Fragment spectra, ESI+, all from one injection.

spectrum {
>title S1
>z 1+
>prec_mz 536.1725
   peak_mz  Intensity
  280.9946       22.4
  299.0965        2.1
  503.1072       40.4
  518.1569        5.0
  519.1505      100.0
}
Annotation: Likely siloxane background ion. A better scan would help confirm this. Observed at 0.1 min.

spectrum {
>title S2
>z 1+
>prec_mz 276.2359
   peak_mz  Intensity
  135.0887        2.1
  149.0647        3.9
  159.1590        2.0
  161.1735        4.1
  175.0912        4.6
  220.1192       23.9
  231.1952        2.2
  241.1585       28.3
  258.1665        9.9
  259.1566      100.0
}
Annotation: Tentative composition C18H30NO+. A better scan would help confirm this. Much of the strong signal is not assigned to this ion. Observed at 0.2 min.

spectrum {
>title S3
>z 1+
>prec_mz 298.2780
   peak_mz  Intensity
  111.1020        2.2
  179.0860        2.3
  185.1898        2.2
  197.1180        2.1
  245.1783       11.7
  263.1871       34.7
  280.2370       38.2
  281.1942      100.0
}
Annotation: Tentative composition C18H36NO2+. A better scan would help confirm this. Much of the strong signal is not assigned to this ion. Observed at 0.5 min.

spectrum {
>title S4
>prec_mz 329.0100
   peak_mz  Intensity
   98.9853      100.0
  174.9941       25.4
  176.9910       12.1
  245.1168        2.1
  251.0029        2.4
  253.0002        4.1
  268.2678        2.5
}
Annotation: Tentative composition C9H19Cl3O4P+. The selected precursor is its M+2 isotope peak. Observed at 0.7 min.

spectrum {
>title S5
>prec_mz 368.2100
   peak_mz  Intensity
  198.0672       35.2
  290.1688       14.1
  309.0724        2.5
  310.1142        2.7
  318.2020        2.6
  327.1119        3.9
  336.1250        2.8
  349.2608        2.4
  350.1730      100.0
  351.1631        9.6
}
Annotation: Ion formula C19H30NO6+; adduct and structure open. A better scan would help confirm this. Observed at 0.7 min.

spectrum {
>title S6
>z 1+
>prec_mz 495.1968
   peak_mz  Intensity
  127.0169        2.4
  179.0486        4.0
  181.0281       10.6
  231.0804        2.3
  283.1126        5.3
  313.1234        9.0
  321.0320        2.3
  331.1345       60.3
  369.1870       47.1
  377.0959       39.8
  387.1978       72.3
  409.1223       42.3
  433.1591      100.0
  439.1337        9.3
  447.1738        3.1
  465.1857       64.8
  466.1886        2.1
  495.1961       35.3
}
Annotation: Neutral losses: CH2O to 465.1857. Tentative formulas, best first: C21H37O9P2+, score 0.11. Observed at 0.8 min.

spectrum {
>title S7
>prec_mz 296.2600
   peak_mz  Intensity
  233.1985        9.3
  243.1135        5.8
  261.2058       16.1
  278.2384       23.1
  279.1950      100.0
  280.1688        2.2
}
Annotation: Tentative composition C18H34NO2+. Much of the strong signal is not assigned to this ion. Observed at 0.9 min.

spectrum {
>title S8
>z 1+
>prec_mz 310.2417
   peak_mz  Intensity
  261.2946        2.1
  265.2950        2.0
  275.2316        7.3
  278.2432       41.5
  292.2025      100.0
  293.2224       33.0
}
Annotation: Ion formula C18H32NO3+; adduct and structure open. A better scan would help confirm this. Observed at 1.0 min.

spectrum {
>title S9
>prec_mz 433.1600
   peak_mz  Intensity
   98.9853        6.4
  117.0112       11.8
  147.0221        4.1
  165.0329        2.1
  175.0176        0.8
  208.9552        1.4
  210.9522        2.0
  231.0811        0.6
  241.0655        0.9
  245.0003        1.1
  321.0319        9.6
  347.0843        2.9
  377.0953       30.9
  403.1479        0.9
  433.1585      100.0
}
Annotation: Tentative composition C19H31O7P2+. Observed at 1.1 min.
Candidates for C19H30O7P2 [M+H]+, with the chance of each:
- 0.16 CC(C)(C)c1ccc(OP2(=O)OCC3(COP(=O)(O)C3)CO2)c(C(C)(C)C)c1 (in silico)
- 0.84 none of these
Assigned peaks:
- m/z 98.9853 H4O4P+
- m/z 147.0221 C5H8O3P+
- m/z 165.0329 C5H10O4P+
- m/z 321.0319 C11H15O7P2+
- m/z 347.0843 C14H21O6P2+
- m/z 377.0953 C15H23O7P2+
- m/z 433.1585 precursor

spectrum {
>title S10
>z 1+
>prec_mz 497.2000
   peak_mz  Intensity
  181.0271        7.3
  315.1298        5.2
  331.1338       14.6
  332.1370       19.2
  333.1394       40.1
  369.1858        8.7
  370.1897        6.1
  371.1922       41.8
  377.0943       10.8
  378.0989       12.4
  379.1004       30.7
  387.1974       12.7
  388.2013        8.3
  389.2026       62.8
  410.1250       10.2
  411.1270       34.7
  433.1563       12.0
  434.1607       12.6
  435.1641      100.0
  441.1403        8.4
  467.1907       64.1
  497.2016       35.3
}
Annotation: Neutral losses: CH2O to 467.1907. Tentative formulas, best first: C23H33N2O8S+, score 0.10. Observed at 1.2 min.

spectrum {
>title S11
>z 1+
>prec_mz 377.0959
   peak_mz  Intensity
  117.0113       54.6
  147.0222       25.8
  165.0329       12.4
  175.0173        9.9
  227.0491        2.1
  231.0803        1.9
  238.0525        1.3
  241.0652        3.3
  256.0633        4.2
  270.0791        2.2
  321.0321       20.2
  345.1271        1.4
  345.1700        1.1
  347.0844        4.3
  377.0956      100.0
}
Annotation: Likely calcium adduct ion: CaC17H21O7+. Observed at 1.3 min.

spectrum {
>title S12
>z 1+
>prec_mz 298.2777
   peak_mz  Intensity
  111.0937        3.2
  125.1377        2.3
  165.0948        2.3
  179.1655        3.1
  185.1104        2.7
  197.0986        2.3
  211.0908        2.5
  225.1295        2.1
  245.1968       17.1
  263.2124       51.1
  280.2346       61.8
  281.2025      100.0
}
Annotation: Ion formula C18H36NO2+; adduct and structure open. A better scan would help confirm this. Much of the strong signal is not assigned to this ion. Observed at 1.6 min.

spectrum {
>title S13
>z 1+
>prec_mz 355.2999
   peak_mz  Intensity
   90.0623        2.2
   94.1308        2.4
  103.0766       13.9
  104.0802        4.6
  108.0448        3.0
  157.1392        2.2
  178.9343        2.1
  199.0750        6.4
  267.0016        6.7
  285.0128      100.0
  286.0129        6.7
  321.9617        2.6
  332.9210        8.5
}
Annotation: Likely siloxane background ion. Observed at 1.6 min.

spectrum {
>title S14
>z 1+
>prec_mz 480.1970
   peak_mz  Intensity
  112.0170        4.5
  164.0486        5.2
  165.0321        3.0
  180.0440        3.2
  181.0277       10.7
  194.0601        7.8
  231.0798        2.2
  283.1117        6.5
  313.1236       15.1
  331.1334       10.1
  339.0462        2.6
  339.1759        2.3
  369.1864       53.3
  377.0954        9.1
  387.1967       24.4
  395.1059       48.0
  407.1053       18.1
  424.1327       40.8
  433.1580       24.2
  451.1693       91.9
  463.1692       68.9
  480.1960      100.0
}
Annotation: Tentative formulas, best first: C29H26N3O4+, score 0.32; C24H31N3NaO4S+, score 0.18. Observed at 1.8 min.

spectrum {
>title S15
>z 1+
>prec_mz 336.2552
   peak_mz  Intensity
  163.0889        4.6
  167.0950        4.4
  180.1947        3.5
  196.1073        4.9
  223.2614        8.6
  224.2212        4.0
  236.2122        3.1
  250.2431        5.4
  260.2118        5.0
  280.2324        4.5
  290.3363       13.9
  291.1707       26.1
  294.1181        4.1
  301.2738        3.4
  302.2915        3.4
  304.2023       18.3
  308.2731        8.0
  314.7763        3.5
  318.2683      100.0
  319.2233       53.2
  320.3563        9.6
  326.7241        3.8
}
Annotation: Tentative composition C20H34NO3+. Much of the strong signal is not assigned to this ion. Observed at 2.2 min.

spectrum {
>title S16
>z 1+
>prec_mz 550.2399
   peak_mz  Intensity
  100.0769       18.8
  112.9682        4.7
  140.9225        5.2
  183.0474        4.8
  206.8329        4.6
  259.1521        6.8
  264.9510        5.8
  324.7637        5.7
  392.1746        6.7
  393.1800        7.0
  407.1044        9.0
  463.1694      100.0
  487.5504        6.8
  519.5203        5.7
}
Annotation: Tentatively CC(C)CC(NC(=O)N1CCOCC1)C(=O)NC(C=CS(=O)(=O)c1ccccc1)CCc1ccccc1 or a related isomer (C28H37N3O5S, [M+Na]+). Observed at 2.2 min.
Candidates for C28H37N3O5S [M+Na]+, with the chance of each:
- 0.66 CC(C)CC(NC(=O)N1CCOCC1)C(=O)NC(C=CS(=O)(=O)c1ccccc1)CCc1ccccc1
- 0.34 none of these
Assigned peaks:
- m/z 100.0769 C5H10NO+
- m/z 112.9682 C2H2NaO2S+
- m/z 183.0474 C7H12NaO2S+
- m/z 463.1694 C24H28N2NaO4S+

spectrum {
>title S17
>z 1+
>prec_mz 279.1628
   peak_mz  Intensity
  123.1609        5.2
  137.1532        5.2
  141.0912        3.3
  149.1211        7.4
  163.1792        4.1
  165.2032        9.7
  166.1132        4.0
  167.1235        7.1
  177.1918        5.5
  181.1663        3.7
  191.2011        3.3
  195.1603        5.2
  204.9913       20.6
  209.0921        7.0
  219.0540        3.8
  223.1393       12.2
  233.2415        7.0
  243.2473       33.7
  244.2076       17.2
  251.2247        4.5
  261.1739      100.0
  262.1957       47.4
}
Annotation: Ion formula C16H23O4+; adduct and structure open. A better scan would help confirm this. Much of the strong signal is not assigned to this ion. Observed at 2.4 min.

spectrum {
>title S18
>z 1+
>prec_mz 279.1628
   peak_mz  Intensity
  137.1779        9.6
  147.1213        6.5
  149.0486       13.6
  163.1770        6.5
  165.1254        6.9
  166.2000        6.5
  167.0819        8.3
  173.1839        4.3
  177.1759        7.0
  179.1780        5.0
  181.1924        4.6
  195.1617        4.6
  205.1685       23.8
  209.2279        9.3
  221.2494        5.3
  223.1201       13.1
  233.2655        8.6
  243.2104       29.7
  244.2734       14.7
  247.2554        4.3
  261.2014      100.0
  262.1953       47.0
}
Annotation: Ion formula C16H23O4+; adduct and structure open. A better scan would help confirm this. Much of the strong signal is not assigned to this ion. Observed at 2.5 min.

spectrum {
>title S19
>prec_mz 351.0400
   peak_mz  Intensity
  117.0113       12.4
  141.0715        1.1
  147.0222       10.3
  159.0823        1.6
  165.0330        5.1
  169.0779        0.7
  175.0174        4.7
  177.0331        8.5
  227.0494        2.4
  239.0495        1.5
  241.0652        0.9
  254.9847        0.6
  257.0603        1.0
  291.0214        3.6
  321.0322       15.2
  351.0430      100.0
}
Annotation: Likely calcium adduct ion: CaC14H15O8+. Observed at 2.5 min.

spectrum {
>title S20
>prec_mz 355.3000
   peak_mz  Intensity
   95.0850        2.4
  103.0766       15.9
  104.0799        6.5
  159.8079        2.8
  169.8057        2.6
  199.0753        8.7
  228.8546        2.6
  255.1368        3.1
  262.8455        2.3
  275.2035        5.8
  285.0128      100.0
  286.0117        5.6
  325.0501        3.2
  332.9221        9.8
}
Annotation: Likely siloxane background ion. Observed at 2.7 min.

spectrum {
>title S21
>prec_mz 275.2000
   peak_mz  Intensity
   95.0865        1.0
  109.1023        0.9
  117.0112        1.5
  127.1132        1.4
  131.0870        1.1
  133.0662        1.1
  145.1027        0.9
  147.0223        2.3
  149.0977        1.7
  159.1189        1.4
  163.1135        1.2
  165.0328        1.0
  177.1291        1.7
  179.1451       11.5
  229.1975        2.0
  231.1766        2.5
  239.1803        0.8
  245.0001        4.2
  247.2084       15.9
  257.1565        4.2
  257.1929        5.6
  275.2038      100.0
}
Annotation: Tentative composition C18H27O2+. Observed at 2.7 min.
Assigned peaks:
- m/z 95.0865 C7H11+
- m/z 109.1023 C8H13+
- m/z 127.1132 C8H15O+
- m/z 131.0870 C10H11+
- m/z 133.0662 C9H9O+
- m/z 145.1027 C11H13+
- m/z 149.0977 C10H13O+
- m/z 159.1189 C12H15+
- m/z 163.1135 C11H15O+
- m/z 177.1291 C12H17O+
- m/z 179.1451 C12H19O+
- m/z 229.1975 C17H25+
- m/z 231.1766 C16H23O+
- m/z 247.2084 C17H27O+
- m/z 257.1929 C18H25O+
- m/z 275.2038 precursor

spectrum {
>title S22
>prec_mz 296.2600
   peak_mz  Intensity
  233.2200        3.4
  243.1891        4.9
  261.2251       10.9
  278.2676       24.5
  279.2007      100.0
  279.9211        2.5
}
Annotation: Tentative composition C18H34NO2+. A better scan would help confirm this. Much of the strong signal is not assigned to this ion. Observed at 3.0 min.

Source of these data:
Sample origin: Mus musculus
Instrument: LTQ Orbitrap Velos
Preparation in this study: Lipid extraction from about 2x10^5 dendritic cells; LC-MS in positive ion mode on an LTQ Orbitrap Velos.
Time: 4 h
Material: dendritic cells
Method: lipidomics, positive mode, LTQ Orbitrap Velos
Treatment: mock inoculum
Study: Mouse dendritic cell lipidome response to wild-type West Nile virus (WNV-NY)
